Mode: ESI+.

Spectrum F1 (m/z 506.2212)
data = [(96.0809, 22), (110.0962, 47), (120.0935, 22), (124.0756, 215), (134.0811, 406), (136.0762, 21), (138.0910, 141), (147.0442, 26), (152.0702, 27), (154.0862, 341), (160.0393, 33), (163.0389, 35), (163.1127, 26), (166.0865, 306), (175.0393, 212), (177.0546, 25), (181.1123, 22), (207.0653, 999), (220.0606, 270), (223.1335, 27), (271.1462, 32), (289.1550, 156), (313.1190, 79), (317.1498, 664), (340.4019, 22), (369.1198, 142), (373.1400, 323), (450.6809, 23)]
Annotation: Small ions: 154.0862 C8H12NO2+, 134.0811 C5H12NO3+, 124.0756 C7H10NO+. Retention 2.3 min.

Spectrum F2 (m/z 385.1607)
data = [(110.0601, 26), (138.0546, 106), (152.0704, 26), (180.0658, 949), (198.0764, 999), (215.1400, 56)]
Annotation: Formula candidates: C17H25N2O8+ 0.73. Assuming C17H25N2O8+: fragments: 215.1400 C10H19N2O3+, 198.0764 C9H12NO4+, 180.0658 C9H10NO3+, 138.0546 C7H8NO2+. Retention 1.7 min.

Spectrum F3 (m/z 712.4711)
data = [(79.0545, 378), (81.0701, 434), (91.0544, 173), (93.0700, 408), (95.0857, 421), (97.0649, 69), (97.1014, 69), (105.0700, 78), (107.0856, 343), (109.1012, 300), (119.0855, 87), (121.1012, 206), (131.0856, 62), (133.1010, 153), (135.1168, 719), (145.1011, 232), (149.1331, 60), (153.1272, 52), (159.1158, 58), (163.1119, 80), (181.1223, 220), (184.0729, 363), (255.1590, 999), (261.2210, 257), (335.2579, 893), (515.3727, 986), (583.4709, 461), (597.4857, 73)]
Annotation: Small ions: 163.1119 C11H15O+, 153.1272 C10H17O+, 149.1331 C11H17+, 145.1011 C11H13+, 135.1168 C10H15+, 133.1010 C10H13+, 131.0856 C10H11+, 121.1012 C9H13+, 119.0855 C9H11+, 109.1012 C8H13+, 107.0856 C8H11+, 105.0700 C8H9+, 97.1014 C7H13+, 97.0649 C6H9O+, 95.0857 C7H11+, 93.0700 C7H9+, 91.0544 C7H7+, 81.0701 C6H9+, 79.0545 C6H7+. Formula candidates: C42H67NO6P+ 0.32. Retention 5.5 min.

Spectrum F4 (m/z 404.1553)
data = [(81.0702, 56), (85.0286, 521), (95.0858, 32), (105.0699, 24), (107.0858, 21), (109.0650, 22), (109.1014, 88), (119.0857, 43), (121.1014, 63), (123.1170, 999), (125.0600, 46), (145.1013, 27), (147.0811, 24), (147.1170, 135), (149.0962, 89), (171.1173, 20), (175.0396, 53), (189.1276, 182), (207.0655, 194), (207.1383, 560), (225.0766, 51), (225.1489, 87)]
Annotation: [M+NH4]+ of C17H22O10; a weak lead is Sinapic acid O-glucoside, COc1cc(C=CC(=O)O)cc(OC)c1OC1OC(CO)C(O)C(O)C1O or something close to it. Estimated probability 0.52. Retention 1.8 min.
Chance of each structure for C17H22O10 [M+NH4]+: Sinapic acid O-glucoside, COc1cc(C=CC(=O)O)cc(OC)c1OC1OC(CO)C(O)C(O)C1O 25% | Sinapoylhexoside, COc1cc(C=CC(=O)OC2OC(CO)C(O)C(O)C2O)cc(OC)c1O 24% | not listed 51%
Assigned peaks: 225.1489 C13H21O3+ | 225.0766 C11H13O5+ | 207.1383 C13H19O2+ | 207.0655 C11H11O4+ | 189.1276 C13H17O+ | 175.0396 C10H7O3+ | 149.0962 C10H13O+ | 147.1170 C11H15+ | 125.0600 C7H9O2+ | 123.1170 C9H15+ | 121.1014 C9H13+ | 119.0857 C9H11+ | 109.1014 C8H13+ | 85.0286 C4H5O2+ | 81.0702 C6H9+

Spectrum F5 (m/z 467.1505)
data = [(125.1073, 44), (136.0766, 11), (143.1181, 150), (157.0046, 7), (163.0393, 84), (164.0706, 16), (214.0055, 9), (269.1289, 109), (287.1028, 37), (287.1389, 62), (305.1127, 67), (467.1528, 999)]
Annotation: Small ions: 143.1181 C7H15N2O+, 125.1073 C7H13N2+. Retention 2.2 min.

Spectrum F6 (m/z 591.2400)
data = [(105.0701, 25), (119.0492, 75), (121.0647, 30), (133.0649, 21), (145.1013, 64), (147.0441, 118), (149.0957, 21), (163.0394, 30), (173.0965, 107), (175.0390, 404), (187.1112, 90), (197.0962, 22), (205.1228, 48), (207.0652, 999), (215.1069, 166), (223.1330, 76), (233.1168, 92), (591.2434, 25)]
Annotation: Small ions: 145.1013 C11H13+. Formula candidates: C37H35O7+ 0.09. Retention 2.9 min.

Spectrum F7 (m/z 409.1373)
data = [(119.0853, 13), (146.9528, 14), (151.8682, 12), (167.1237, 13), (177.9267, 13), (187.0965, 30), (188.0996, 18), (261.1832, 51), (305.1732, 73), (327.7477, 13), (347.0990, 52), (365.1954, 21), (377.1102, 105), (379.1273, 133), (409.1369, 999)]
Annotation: Ion C20H22N2NaO6+, likely [M+Na]+ of C20H22N2O6; structure open. Estimated probability 0.78. Retention 3.4 min.
Assigned peaks: 409.1369 C20H22N2NaO6+ (precursor) | 379.1273 C19H20N2NaO5+ (loss of CH2O) | 377.1102 C19H18N2NaO5+ (loss of CH4O) | 187.0965 C9H15O4+ | 119.0853 C9H11+

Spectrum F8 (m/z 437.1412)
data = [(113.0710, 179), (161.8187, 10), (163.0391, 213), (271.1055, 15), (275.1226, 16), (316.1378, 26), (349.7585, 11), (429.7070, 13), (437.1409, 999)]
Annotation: Small ions: 113.0710 C5H9N2O+. Formula candidates: C16H25N2O12+ 0.17. Retention 2.5 min.

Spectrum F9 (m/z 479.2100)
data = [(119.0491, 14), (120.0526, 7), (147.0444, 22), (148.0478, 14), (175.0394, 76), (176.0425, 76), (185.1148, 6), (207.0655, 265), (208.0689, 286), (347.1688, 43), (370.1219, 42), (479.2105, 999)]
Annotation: Ion formula C19H36NaO12+; adduct and structure open. This ion alone may not settle the call. Retention 2.2 min.

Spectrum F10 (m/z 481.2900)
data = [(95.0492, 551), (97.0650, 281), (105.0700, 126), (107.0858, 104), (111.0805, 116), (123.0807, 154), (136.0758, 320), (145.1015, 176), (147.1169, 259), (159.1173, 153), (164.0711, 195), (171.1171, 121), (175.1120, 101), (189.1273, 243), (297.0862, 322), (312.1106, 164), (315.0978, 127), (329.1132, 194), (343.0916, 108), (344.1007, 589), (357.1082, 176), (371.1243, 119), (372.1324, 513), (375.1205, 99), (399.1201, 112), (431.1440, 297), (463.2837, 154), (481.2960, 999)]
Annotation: Small ions: 171.1171 C13H15+, 159.1173 C12H15+, 147.1169 C11H15+, 145.1015 C11H13+, 136.0758 C8H10NO+, 123.0807 C8H11O+, 111.0805 C7H11O+, 107.0858 C8H11+, 105.0700 C8H9+, 97.0650 C6H9O+, 95.0492 C6H7O+. Retention 3.7 min.

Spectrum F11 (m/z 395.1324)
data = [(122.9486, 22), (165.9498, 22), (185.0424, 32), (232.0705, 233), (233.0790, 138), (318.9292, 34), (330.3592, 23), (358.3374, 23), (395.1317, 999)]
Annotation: Likely Syringin, COc1cc(C=CCO)cc(OC)c1OC1OC(CO)C(O)C(O)C1O or a close isomer (C17H24O9, [M+Na]+). Estimated probability 0.87. Retention 1.7 min.
Chance of each structure for C17H24O9 [M+Na]+: Syringin, COc1cc(C=CCO)cc(OC)c1OC1OC(CO)C(O)C(O)C1O 87% | not listed 13%
Assigned peaks: 395.1317 C17H24NaO9+ (precursor) | 233.0790 C11H14NaO4+ | 232.0705 C11H13NaO4+• | 185.0424 C6H10NaO5+

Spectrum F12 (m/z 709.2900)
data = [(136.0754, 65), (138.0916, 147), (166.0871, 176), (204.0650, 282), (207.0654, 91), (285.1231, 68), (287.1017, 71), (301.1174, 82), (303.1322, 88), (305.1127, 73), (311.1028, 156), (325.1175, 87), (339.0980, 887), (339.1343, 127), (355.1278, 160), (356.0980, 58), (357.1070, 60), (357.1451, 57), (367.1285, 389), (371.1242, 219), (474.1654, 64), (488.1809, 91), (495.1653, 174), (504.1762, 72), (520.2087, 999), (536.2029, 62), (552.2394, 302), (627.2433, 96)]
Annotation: Small ions: 166.0871 C9H12NO2+, 138.0916 C8H12NO+. Retention 3.0 min.

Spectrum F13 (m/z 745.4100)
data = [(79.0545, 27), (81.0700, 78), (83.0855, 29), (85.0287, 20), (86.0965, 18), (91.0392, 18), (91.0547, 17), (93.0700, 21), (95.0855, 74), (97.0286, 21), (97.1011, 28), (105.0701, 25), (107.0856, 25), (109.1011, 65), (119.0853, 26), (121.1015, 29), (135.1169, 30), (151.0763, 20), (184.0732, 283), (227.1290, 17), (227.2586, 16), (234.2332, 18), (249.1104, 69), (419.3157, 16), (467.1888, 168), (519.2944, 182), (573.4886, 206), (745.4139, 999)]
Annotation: Small ions: 135.1169 C10H15+, 121.1015 C9H13+, 119.0853 C9H11+, 109.1011 C8H13+, 107.0856 C8H11+, 105.0701 C8H9+, 97.1011 C7H13+, 97.0286 C5H5O2+, 95.0855 C7H11+, 93.0700 C7H9+, 91.0547 C7H7+, 91.0392 C3H7O3+, 86.0965 C5H12N+, 85.0287 C4H5O2+, 83.0855 C6H11+, 81.0700 C6H9+, 79.0545 C6H7+. Retention 5.4 min.

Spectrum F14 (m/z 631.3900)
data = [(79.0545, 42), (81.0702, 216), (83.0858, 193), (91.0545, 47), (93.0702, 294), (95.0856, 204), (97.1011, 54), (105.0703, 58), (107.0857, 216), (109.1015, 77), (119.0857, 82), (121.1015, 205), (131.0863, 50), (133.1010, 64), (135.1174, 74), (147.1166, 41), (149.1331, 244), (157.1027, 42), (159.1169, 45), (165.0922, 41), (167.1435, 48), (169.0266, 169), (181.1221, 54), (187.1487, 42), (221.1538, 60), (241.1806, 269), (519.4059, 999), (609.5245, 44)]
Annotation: Small ions: 149.1331 C11H17+, 135.1174 C10H15+, 133.1010 C10H13+, 131.0863 C10H11+, 121.1015 C9H13+, 119.0857 C9H11+, 109.1015 C8H13+, 107.0857 C8H11+, 105.0703 C8H9+, 97.1011 C7H13+, 95.0856 C7H11+, 93.0702 C7H9+, 83.0858 C6H11+, 81.0702 C6H9+. Formula candidates: C33H61O7P2+ 0.30. Retention 5.6 min.

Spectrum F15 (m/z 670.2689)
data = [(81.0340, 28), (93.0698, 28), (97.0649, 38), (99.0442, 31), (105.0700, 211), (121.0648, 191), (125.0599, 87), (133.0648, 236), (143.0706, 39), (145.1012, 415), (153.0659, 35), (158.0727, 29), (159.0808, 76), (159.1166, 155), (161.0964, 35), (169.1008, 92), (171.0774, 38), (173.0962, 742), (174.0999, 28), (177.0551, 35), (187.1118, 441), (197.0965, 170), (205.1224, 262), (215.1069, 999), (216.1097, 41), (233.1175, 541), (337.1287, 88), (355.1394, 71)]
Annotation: Small ions: 169.1008 C13H13+, 159.1166 C12H15+, 145.1012 C11H13+, 125.0599 C7H9O2+, 121.0648 C8H9O+, 105.0700 C8H9+. Formula candidates: C31H44NO15+ 0.18; C26H44N3O17+ 0.17. Retention 3.4 min.

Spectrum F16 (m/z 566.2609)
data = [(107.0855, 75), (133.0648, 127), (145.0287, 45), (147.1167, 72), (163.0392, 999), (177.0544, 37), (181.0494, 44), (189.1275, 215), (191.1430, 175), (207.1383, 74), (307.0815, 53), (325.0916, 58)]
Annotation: [M+NH4]+ of C28H36O11; a weak lead is CC(=O)C=CC1=C(C)C(O)C(OC2OC(COC(=O)C=Cc3ccc(O)c(O)c3)C(O)C(O)C2O)CC1(C)C or something close to it. Estimated probability 0.51. Retention 3.0 min.
Chance of each structure for C28H36O11 [M+NH4]+: CC(=O)C=CC1=C(C)C(O)C(OC2OC(COC(=O)C=Cc3ccc(O)c(O)c3)C(O)C(O)C2O)CC1(C)C 27% | CC1=CC(=O)CC(C)(C)C1(O)C=CC(C)OC1OC(COC(=O)C=Cc2ccc(O)c(O)c2)C(O)C(O)C1O 25% | not listed 48%
Assigned peaks: 325.0916 C15H17O8+ | 307.0815 C15H15O7+ | 207.1383 C13H19O2+ | 191.1430 C13H19O+ | 189.1275 C13H17O+ | 181.0494 C9H9O4+ | 163.0392 C9H7O3+ | 147.1167 C11H15+ | 145.0287 C9H5O2+ | 133.0648 C9H9O+ | 107.0855 C8H11+

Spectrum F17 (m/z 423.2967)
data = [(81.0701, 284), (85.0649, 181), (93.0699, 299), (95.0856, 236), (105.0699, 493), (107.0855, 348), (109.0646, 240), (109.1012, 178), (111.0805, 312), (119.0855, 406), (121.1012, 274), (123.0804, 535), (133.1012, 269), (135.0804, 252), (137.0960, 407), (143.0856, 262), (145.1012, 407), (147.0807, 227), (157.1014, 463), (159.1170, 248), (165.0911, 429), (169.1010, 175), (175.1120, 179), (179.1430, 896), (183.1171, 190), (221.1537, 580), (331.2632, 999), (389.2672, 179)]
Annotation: Formula candidates: C22H39N4O4+ 0.63. If right, neutral C22H38N4O4, [M+H]+. Assuming C22H39N4O4+: fragment formulas: 221.1537 C14H21O2+, 183.1171 C14H15+, 179.1430 C12H19O+, 175.1120 C12H15O+, 169.1010 C13H13+, 165.0911 C10H13O2+, 159.1170 C12H15+, 157.1014 C12H13+, 147.0807 C10H11O+, 145.1012 C11H13+, 143.0856 C11H11+, 137.0960 C9H13O+, 135.0804 C9H11O+, 133.1012 C10H13+, 123.0804 C8H11O+, 121.1012 C9H13+, 119.0855 C9H11+, 111.0805 C7H11O+, 109.1012 C8H13+, 109.0646 C7H9O+, 107.0855 C8H11+, 105.0699 C8H9+, 95.0856 C7H11+, 93.0699 C7H9+, 85.0649 C5H9O+, 81.0701 C6H9+. Retention 5.2 min.

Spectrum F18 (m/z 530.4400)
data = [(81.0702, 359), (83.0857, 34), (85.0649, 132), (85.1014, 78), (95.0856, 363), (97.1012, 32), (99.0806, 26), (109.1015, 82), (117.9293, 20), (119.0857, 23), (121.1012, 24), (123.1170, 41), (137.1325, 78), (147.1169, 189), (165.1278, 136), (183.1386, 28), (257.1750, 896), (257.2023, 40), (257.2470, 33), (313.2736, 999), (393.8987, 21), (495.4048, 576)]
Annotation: Tentative composition C30H60NO6+. Retention 6.1 min.
Assigned peaks: 495.4048 C30H55O5+ (loss of H2O + NH3) | 313.2736 C19H37O3+ | 257.1750 C14H25O4+ | 165.1278 C11H17O+ | 147.1169 C11H15+ | 137.1325 C10H17+ | 123.1170 C9H15+ | 109.1015 C8H13+ | 95.0856 C7H11+ | 85.1014 C6H13+ | 85.0649 C5H9O+ | 81.0702 C6H9+

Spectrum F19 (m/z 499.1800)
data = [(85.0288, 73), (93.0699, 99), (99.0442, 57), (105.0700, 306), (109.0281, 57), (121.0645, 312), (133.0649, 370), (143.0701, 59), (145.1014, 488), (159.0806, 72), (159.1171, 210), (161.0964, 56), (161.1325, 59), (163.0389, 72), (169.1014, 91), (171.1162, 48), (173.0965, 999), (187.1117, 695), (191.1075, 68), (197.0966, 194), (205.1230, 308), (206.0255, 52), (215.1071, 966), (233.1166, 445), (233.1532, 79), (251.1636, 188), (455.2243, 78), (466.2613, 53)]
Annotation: Tentative composition C23H31O12+. Estimated probability 0.81. Retention 3.0 min.
Assigned peaks: 251.1636 C15H23O3+ | 233.1532 C15H21O2+ | 233.1166 C14H17O3+ | 215.1071 C14H15O2+ | 205.1230 C13H17O2+ | 197.0966 C14H13O+ | 191.1075 C12H15O2+ | 187.1117 C13H15O+ | 173.0965 C12H13O+ | 171.1162 C13H15+ | 169.1014 C13H13+ | 163.0389 C9H7O3+ | 161.1325 C12H17+ | 161.0964 C11H13O+ | 159.1171 C12H15+ | 159.0806 C11H11O+ | 145.1014 C11H13+ | 143.0701 C7H11O3+ | 133.0649 C9H9O+ | 121.0645 C8H9O+ | 109.0281 C6H5O2+ | 105.0700 C8H9+ | 99.0442 C5H7O2+ | 93.0699 C7H9+ | 85.0288 C4H5O2+

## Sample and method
Organism or sample type: Cucumis melo
MS platform: q-exactive
Treatment: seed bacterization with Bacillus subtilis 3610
Time: 45 days plant
Material: leaf
Title: Bacterized plants 2 - control and 3610
